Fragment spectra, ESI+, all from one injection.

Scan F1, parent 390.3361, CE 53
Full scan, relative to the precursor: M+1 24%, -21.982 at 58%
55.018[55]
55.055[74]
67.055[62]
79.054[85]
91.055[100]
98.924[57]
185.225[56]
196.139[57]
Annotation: Tentative composition C25H44NO2+. It comes off at 28.9 min.

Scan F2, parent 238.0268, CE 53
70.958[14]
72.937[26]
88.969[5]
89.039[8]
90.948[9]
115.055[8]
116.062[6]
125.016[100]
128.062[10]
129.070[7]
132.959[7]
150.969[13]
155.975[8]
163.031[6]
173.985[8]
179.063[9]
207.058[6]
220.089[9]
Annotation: No formula scored well. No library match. The spectrum may be mixed. It comes off at 22.9 min.

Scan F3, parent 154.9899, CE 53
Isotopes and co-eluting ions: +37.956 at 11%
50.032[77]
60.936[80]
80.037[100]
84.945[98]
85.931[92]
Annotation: Likely inorganic or metal-containing ion. It comes off at 28.9 min.

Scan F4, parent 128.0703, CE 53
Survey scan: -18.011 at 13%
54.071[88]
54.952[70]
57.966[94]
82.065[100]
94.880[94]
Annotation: Neutral losses: CH2O2 to 82.065. Ion formula C6H10NO2+; adduct and structure open. Some main peaks are unassigned, so the spectrum may be mixed. It comes off at 31.0 min.

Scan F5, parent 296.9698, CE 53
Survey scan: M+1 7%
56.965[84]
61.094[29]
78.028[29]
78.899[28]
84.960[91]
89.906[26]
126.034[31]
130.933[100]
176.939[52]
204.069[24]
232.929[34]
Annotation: Likely inorganic or metal-containing ion. It comes off at 20.1 min.

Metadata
Organism: Rattus norvegicus
MS platform: Thermo Q Exactive Orbitrap
Run details: health: chronic social isolation (depression model); material: serum; time: 3 weeks treatment; treatment: vehicle (saline); chromatography: HILIC; SeQuant ZIC-HILIC (150 x 2.1mm,5um); group: Chronic social isolation
Project: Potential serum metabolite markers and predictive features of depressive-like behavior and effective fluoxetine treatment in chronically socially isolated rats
